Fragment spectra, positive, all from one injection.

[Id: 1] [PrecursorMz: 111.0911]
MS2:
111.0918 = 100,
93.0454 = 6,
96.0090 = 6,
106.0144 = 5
Tentative composition C6H11N2+. It comes off at 10.0 min.

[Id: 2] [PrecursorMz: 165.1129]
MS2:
124.0872 = 100 C6H10N3+,
165.1135 = 77 C8H13N4+ (precursor),
83.0593 = 12 C4H7N2+,
84.0449 = 8,
148.0896 = 7,
125.0700 = 7
Composition C8H13N4+; not identified further. This scan alone may not settle the call. (p = 0.98). It comes off at 9.8 min.

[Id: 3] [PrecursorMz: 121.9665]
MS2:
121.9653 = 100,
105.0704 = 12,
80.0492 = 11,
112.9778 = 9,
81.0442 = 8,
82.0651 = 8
Reads as inorganic or metal-containing ion. This scan alone may not settle the call. (p = 0.66). It comes off at 9.8 min.

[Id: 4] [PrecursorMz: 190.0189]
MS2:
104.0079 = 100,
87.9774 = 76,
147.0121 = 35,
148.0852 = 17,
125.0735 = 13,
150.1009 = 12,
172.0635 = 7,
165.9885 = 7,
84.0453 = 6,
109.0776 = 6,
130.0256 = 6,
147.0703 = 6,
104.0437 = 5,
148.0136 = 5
Precursor loses HNCO to 147.0121. By mass alone: 84.0453 C4H6NO+. It comes off at 10.4 min.

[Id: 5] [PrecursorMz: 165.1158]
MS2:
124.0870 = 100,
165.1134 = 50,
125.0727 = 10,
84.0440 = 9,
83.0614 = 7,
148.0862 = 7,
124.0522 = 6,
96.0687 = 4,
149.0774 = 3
Not annotated. It comes off at 9.9 min.

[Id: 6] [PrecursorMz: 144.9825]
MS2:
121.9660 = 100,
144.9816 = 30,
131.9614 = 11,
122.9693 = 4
Reads as inorganic or metal-containing ion. (p = 0.80). It comes off at 10.3 min.

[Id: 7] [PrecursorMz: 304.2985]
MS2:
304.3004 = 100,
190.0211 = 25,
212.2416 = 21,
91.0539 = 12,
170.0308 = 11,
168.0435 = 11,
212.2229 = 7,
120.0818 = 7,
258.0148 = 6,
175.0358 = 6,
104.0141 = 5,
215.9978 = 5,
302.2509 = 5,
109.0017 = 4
Tentative composition C21H38N+. It comes off at 10.2 min.

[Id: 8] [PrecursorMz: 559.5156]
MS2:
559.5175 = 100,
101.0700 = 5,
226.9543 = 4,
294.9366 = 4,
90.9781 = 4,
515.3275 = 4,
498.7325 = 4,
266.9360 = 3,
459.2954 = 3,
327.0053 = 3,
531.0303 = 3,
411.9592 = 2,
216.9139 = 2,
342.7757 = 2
Tentative composition C34H68N2NaO2+. This ion alone may not settle the call. It comes off at 10.4 min.

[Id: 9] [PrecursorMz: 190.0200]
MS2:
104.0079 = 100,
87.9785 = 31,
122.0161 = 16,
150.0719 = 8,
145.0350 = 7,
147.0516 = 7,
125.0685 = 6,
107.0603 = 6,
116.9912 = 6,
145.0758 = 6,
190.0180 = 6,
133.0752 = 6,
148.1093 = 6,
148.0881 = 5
No confident match or formula. It comes off at 10.2 min.

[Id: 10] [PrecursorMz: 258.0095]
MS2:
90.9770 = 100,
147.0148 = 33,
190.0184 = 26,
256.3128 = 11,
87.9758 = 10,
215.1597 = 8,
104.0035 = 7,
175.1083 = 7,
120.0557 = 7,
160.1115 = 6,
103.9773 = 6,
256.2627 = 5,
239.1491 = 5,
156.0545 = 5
Reads as inorganic or metal-containing ion. (p = 0.80). It comes off at 10.3 min.

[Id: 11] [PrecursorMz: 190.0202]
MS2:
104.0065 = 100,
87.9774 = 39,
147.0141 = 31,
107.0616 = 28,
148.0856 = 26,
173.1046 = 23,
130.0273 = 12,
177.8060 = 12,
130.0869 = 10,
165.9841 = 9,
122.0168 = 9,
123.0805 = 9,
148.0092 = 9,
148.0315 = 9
Precursor loses HNCO to 147.0141. It comes off at 10.3 min.

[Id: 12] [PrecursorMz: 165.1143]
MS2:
124.0867 = 100 C6H10N3+,
165.1134 = 47 C8H13N4+ (precursor),
148.0862 = 8 C8H10N3+,
125.0707 = 5,
83.0603 = 5 C4H7N2+,
84.0449 = 3,
125.0890 = 3
Composition C8H13N4+; not identified further. This scan alone may not settle the call. (p = 0.96). It comes off at 9.9 min.

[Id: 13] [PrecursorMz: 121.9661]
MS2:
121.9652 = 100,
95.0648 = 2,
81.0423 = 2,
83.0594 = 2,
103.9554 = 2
Reads as inorganic or metal-containing ion. This scan alone may not settle the call. (p = 0.60). It comes off at 10.4 min.

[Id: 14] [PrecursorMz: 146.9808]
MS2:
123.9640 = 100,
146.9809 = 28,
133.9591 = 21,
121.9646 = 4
Reads as inorganic or metal-containing ion. (p = 0.80). It comes off at 10.4 min.

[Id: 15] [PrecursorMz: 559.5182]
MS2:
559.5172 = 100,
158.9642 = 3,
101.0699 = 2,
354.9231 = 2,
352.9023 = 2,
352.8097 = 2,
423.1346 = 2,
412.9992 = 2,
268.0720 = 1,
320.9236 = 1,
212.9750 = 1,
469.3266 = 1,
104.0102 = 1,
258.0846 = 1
Tentative composition C34H68N2NaO2+. This ion alone may not settle the call. It comes off at 10.4 min.

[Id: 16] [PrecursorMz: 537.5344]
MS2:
282.2795 = 100 C18H36NO+,
537.5331 = 86 C34H69N2O2+ (precursor),
281.2956 = 30 C18H37N2+,
299.3153 = 21,
283.2842 = 15,
298.9683 = 9,
226.9516 = 7,
140.0678 = 7,
415.2901 = 6,
519.0160 = 5,
386.9871 = 5,
300.3225 = 4,
353.0329 = 4,
321.9206 = 4
Tentative composition C34H69N2O2+. (p = 0.60). It comes off at 10.5 min.
Ranked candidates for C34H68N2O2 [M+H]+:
- 38% N-[2-(hexadecanoylamino)ethyl]hexadecanamide, CCCCCCCCCCCCCCCC(=O)NCCNC(=O)CCCCCCCCCCCCCCC
- 6% 2-hexyl-N-[2-(2-hexyldecanoylamino)ethyl]decanamide, CCCCCCCCC(CCCCCC)C(=O)NCCNC(=O)C(CCCCCC)CCCCCCCC
- 56% something else

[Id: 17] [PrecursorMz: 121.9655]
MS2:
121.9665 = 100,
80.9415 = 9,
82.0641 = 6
Reads as inorganic or metal-containing ion. This scan alone may not settle the call. (p = 0.52). It comes off at 10.2 min.

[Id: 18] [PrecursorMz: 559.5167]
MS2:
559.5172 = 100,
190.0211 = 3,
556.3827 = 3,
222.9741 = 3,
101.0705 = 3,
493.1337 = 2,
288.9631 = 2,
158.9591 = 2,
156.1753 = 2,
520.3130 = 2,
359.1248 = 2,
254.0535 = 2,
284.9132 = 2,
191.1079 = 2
Tentative composition C34H68N2NaO2+. This ion alone may not settle the call. It comes off at 10.4 min.

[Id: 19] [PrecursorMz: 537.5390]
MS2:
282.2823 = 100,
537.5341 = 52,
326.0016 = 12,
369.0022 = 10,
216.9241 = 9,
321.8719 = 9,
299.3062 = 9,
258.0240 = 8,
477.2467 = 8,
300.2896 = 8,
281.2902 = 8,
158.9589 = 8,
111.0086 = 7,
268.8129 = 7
Composition C34H69N2O2+; not identified further. This scan alone may not settle the call. Some main peaks are unassigned, so the spectrum may be mixed. It comes off at 10.4 min.

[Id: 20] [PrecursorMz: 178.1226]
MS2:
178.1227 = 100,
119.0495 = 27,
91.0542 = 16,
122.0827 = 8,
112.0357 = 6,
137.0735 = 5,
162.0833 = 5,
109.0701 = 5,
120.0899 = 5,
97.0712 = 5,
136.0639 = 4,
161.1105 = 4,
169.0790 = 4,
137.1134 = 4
Composition C11H16NO+; not identified further. It comes off at 9.8 min.

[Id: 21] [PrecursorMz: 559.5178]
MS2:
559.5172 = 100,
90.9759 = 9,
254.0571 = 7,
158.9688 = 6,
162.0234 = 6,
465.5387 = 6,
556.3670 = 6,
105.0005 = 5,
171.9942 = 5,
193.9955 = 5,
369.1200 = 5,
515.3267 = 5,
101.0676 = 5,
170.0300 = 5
Tentative composition C34H68N2NaO2+. This ion alone may not settle the call. It comes off at 10.4 min.

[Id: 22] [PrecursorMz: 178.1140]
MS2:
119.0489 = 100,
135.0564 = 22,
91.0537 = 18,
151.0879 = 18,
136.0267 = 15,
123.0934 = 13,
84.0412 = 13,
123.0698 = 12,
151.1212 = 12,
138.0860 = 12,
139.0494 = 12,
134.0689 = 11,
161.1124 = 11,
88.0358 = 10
Unknown. It comes off at 9.8 min.

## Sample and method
Mass spectrometer: maXis
Study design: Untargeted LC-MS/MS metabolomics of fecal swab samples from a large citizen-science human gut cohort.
Run type: blank
Project: AmericanGut3K dataset
Keywords: Fecal
